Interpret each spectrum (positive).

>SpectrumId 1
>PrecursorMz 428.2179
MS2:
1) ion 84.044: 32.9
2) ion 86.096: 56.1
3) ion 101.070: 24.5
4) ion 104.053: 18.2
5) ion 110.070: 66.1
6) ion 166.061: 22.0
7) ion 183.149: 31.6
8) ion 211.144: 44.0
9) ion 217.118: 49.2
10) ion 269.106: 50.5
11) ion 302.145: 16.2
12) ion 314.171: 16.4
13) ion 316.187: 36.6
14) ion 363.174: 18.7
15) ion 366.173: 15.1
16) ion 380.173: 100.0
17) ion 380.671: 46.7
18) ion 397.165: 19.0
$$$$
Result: Small ions: 101.070 C4H9N2O+, 86.096 C5H12N+, 84.044 C4H6NO+. Commonly read as 86.096 (leucine or isoleucine immonium), 84.044 (glutamate or glutamine fragment), though other structures fit. No confident formula. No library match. Eluted at 2.3 min.

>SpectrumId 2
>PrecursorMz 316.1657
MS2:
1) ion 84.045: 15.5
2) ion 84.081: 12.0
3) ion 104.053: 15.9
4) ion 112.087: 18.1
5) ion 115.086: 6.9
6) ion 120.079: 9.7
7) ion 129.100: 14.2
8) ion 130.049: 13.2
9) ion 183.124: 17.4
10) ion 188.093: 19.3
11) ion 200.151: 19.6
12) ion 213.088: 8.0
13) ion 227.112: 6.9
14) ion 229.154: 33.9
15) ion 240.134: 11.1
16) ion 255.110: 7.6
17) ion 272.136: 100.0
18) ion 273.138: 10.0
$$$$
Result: Small ions: 115.086 C5H11N2O+, 84.081 C5H10N+, 84.045 C4H6NO+. Commonly read as 84.045 (glutamate or glutamine fragment), though other structures fit. No confident formula. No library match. Eluted at 2.3 min.

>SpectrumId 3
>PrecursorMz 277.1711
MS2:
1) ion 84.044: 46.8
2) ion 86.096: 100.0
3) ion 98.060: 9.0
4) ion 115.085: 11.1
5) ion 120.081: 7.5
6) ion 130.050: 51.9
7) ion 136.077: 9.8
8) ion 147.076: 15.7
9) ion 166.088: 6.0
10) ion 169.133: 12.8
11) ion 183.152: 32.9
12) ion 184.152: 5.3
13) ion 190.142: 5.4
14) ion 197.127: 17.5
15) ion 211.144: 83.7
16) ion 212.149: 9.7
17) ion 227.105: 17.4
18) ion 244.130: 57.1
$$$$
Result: Small ions: 120.081 C8H10N+, 86.096 C5H12N+. Commonly read as 86.096 (leucine or isoleucine immonium), though other structures fit. No confident formula. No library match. Eluted at 2.4 min.

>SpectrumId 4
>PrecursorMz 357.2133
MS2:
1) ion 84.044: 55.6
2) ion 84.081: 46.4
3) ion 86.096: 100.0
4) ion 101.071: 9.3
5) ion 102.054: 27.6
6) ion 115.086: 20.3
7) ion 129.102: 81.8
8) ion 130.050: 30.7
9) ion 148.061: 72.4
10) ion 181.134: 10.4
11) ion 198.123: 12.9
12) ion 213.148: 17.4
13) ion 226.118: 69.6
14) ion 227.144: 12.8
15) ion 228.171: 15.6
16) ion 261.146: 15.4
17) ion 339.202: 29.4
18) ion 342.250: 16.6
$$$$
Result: Likely formula C16H28N4O5 ([M+H]+, ion C16H29N4O5+). Estimated probability 0.87. Eluted at 2.3 min.
Assigned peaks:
  84.044 C4H6NO+
  84.081 C5H10N+
  86.096 C5H12N+
  101.071 C4H9N2O+
  102.054 C4H8NO2+
  115.086 C5H11N2O+
  129.102 C6H13N2O+
  130.050 C5H8NO3+
  148.061 C5H10NO4+
  181.134 C10H17N2O+ loss of C6H12N2O4
  198.123 C9H16N3O2+ loss of C7H13NO3
  213.148 C12H21O3+ loss of C4H8N4O2
  226.118 C10H16N3O3+ loss of C6H13NO2
  228.171 C11H22N3O2+ loss of C5H7NO3
  261.146 C14H19N3O2+•
  339.202 C16H27N4O4+ loss of H2O

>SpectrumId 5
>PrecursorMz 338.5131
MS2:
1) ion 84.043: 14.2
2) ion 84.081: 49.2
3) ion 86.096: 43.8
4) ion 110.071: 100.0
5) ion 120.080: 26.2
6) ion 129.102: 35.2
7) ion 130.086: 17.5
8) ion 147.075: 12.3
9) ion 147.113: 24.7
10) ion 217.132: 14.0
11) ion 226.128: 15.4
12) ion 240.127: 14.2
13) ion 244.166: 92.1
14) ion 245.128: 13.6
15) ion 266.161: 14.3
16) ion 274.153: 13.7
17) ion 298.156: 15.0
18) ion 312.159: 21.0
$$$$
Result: Small ions: 86.096 C5H12N+, 84.081 C5H10N+. Commonly read as 86.096 (leucine or isoleucine immonium), 84.081 (lysine or pipecolate immonium), though other structures fit. No confident formula. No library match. Eluted at 2.2 min.

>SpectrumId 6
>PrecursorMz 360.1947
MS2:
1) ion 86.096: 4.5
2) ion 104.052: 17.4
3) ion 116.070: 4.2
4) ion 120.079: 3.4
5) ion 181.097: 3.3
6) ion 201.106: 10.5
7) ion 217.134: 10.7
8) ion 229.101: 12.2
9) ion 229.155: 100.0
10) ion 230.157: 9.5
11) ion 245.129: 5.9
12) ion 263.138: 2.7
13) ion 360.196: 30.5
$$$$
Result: Likely formula C16H29N3O4S ([M+H]+, ion C16H30N3O4S+). Estimated probability 0.94. Eluted at 2.4 min.
Possible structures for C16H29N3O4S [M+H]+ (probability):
  0.26 Met-Pro-Ile, CCC(C)C(NC(=O)C1CCCN1C(=O)C(N)CCSC)C(=O)O
  0.21 Met-Pro-Leu, CSCCC(N)C(=O)N1CCCC1C(=O)NC(CC(C)C)C(=O)O
  0.53 none of these
Assigned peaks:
  86.096 C5H12N+
  104.052 C4H10NS+
  116.070 C5H10NO2+
  201.106 C9H17N2OS+ loss of C7H13NO3
  217.134 C13H17N2O+ loss of C3H13NO3S
  229.101 C10H17N2O2S+ loss of C6H13NO2
  229.155 C11H21N2O3+ loss of C5H9NOS
  245.129 C14H17N2O2+ loss of C2H13NO2S
  360.196 C16H30N3O4S+ (precursor)

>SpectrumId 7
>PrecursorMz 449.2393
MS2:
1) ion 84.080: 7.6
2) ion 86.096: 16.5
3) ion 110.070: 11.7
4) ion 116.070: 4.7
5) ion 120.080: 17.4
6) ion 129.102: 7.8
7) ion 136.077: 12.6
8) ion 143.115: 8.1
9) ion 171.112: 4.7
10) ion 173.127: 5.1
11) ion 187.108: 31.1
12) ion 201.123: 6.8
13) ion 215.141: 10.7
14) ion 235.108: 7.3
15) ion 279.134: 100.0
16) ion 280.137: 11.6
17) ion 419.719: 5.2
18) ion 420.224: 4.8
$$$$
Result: Likely formula C22H32N4O6 ([M+H]+, ion C22H33N4O6+). Estimated probability 0.79. Eluted at 2.3 min.
Assigned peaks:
  84.080 C5H10N+
  86.096 C5H12N+
  110.070 C5H8N3+
  116.070 C5H10NO2+
  120.080 C8H10N+
  129.102 C6H13N2O+
  171.112 C8H15N2O2+
  173.127 C8H17N2O2+
  187.108 C8H15N2O3+
  201.123 C9H17N2O3+
  235.108 C12H15N2O3+
  279.134 C14H19N2O4+ loss of C8H14N2O2

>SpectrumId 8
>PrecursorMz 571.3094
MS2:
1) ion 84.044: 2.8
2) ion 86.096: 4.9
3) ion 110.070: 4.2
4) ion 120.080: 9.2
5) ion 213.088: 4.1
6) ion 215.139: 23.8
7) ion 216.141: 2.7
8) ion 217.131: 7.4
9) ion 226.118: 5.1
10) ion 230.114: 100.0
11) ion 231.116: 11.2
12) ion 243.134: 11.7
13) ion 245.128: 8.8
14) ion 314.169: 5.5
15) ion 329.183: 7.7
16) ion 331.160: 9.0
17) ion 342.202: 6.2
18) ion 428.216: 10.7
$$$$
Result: [M+H]+ of C25H42N6O9; a weak lead is CCC(C)C(NC(=O)C(N)CCC(=O)O)C(=O)NC(C(=O)N1CCCC1C(=O)NC(CC(N)=O)C(=O)O)C(C)C or something close to it. Estimated probability 0.51. Eluted at 2.2 min.
Possible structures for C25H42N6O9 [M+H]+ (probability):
  0.13 CCC(C)C(NC(=O)C(N)CCC(=O)O)C(=O)NC(C(=O)N1CCCC1C(=O)NC(CC(N)=O)C(=O)O)C(C)C
  0.87 none of these
Assigned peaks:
  86.096 C5H12N+
  110.070 C5H8N3+
  120.080 C8H10N+
  213.088 C10H9N6+
  215.139 C10H19N2O3+
  226.118 C10H16N3O3+
  230.114 C9H16N3O4+
  245.128 C14H17N2O2+
  314.169 C14H24N3O5+
  331.160 C13H23N4O6+
  342.202 C16H28N3O5+
  428.216 C23H30N3O5+ loss of C2H13N3O4

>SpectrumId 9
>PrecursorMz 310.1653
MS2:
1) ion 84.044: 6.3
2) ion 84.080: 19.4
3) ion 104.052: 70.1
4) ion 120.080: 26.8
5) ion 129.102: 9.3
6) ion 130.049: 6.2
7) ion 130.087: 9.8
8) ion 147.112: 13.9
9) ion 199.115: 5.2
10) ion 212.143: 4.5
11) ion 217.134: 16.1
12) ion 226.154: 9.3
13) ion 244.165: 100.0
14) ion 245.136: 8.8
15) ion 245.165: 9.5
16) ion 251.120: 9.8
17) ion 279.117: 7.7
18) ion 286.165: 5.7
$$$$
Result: Small ions: 130.087 C6H12NO2+, 120.080 C8H10N+, 84.080 C5H10N+, 84.044 C4H6NO+. Commonly read as 120.080 (phenylalanine immonium), 84.080 (lysine or pipecolate immonium), though other structures fit. No confident formula. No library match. Eluted at 2.4 min.

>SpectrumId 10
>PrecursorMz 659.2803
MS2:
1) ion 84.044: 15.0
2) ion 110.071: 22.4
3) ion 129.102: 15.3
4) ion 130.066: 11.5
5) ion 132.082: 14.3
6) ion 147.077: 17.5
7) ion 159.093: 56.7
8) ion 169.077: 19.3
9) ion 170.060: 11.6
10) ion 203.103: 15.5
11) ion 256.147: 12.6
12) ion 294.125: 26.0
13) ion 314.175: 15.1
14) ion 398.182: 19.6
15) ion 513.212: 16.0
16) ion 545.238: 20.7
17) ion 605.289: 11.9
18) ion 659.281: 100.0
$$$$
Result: Composition C29H39N8O10+; not identified further. Estimated probability 0.99. Eluted at 2.3 min.
Assigned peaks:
  84.044 C4H6NO+
  110.071 C5H8N3+
  129.102 C6H13N2O+
  130.066 C9H8N+
  132.082 C9H10N+
  147.077 C5H11N2O3+
  169.077 C11H9N2+
  170.060 C11H8NO+
  314.175 C19H24NO3+
  659.281 C29H39N8O10+ (precursor)

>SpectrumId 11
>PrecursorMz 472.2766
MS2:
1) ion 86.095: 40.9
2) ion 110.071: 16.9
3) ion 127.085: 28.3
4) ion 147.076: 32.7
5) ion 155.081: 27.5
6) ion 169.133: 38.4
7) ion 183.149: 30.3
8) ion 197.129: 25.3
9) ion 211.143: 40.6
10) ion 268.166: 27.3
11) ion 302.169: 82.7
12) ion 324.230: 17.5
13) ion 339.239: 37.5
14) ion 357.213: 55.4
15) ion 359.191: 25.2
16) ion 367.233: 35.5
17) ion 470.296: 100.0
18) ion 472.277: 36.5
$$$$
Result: Likely formula C21H37N5O7 ([M+H]+, ion C21H38N5O7+). Estimated probability 0.96. Eluted at 2.3 min.
Assigned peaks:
  86.095 C5H12N+
  110.071 C5H8N3+
  147.076 C5H11N2O3+
  155.081 C7H11N2O2+
  169.133 C9H17N2O+
  183.149 C10H19N2O+
  197.129 C10H17N2O2+
  211.143 C11H19N2O2+
  268.166 C13H22N3O3+
  302.169 C13H24N3O5+ loss of C8H14N2O2
  357.213 C16H29N4O5+ loss of C5H9NO2
  359.191 C15H27N4O6+ loss of C6H11NO
  367.233 C18H31N4O4+ loss of C3H7NO3
  472.277 C21H38N5O7+ (precursor)

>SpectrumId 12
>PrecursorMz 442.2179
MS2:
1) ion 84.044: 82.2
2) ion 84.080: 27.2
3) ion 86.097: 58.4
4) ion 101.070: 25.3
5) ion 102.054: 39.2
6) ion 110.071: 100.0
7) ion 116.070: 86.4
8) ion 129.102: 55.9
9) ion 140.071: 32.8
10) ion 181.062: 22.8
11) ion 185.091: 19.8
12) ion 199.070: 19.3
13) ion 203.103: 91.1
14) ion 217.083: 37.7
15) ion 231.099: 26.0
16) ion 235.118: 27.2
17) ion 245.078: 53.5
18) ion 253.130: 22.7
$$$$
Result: Small ions: 140.071 C7H10NO2+, 116.070 C5H10NO2+, 102.054 C4H8NO2+, 101.070 C4H9N2O+, 86.097 C5H12N+, 84.080 C5H10N+, 84.044 C4H6NO+. Commonly read as 86.097 (leucine or isoleucine immonium), 84.080 (lysine or pipecolate immonium), 84.044 (glutamate or glutamine fragment), though other structures fit. No confident formula. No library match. Eluted at 2.4 min.

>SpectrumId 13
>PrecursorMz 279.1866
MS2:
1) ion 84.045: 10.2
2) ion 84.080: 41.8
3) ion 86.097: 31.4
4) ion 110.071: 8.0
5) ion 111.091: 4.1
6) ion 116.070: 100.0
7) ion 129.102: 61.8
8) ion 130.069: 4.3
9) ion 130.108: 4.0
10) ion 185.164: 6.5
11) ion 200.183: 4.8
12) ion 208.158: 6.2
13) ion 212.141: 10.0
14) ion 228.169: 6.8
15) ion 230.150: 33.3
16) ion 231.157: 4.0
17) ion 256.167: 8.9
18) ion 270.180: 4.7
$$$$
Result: Tentative composition C19H23N2+. A better scan would help confirm this. Much of the strong signal is not assigned to this ion. Eluted at 2.2 min.

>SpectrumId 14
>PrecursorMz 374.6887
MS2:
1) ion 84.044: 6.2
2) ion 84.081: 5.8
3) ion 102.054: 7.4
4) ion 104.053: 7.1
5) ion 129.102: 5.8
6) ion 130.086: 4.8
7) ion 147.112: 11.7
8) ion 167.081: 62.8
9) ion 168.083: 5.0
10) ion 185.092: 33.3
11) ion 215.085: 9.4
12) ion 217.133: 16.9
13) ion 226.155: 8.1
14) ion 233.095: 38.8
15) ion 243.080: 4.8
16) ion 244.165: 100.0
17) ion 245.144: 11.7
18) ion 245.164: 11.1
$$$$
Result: Small ions: 102.054 C4H8NO2+, 84.081 C5H10N+, 84.044 C4H6NO+. No confident formula. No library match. Eluted at 2.4 min.

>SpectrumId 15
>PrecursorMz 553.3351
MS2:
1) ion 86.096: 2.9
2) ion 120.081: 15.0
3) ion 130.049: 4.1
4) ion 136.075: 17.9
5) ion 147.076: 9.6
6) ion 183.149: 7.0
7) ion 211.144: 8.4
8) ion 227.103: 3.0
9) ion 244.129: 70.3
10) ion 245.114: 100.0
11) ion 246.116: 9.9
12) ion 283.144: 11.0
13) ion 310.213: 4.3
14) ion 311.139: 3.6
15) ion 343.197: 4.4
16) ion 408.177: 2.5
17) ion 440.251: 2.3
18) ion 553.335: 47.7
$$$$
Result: [M+H]+ of C26H44N6O7; a weak lead is CC(C)CC(N)C(=O)N1CCCC1C(=O)NC(C(=O)N1CCCC1C(=O)NC(CCC(N)=O)C(=O)O)C(C)C or something close to it. Estimated probability 0.58. Eluted at 2.4 min.
Possible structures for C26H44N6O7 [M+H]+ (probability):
  0.58 CC(C)CC(N)C(=O)N1CCCC1C(=O)NC(C(=O)N1CCCC1C(=O)NC(CCC(N)=O)C(=O)O)C(C)C
  0.05 CCC(C)C(N)C(=O)N1CCCC1C(=O)NC(C(=O)N1CCCC1C(=O)NC(CCC(N)=O)C(=O)O)C(C)C (in silico)
  0.37 none of these
Assigned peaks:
  120.081 C8H10N+
  130.049 C5H8NO3+
  136.075 C8H10NO+
  147.076 C5H11N2O3+
  183.149 C10H19N2O+
  211.144 C11H19N2O2+
  244.129 C10H18N3O4+
  283.144 C17H19N2O2+
  343.197 C15H27N4O5+
  553.335 C26H45N6O7+ (precursor)

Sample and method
Organism listed for the study: Homo sapiens
Mass spectrometer: maXis
Medium: tryptic soy broth
Material: culture supernatant
Extract: SPE, 100% methanol elution
Method: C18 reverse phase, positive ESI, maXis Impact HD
Setting: aerobic
Strain: Staphylococcus aureus TCH70 (MRSA)
Dataset: HMP cultures full set
